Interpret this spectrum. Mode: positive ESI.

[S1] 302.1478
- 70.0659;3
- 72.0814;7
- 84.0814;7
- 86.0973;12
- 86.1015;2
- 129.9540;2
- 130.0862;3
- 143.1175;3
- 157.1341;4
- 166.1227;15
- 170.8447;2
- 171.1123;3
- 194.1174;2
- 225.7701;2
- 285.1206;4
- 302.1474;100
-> By mass alone: 166.1227 C10H16NO+, 157.1341 C8H17N2O+, 130.0862 C6H12NO2+, 84.0814 C5H10N+, 72.0814 C4H10N+. Retention time: 129 s.

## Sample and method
Organism or sample type: Homo sapiens
Mass spectrometer: Q Exactive
Study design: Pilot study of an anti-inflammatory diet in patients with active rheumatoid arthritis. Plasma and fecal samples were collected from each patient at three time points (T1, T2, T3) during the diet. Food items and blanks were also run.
Sample: material: feces; extract: methanol-water (1:1); method: C18 reverse phase, ESI positive, Q Exactive; time: visit T2; treatment: anti-inflammatory diet; clinical group: rheumatoid arthritis
Title: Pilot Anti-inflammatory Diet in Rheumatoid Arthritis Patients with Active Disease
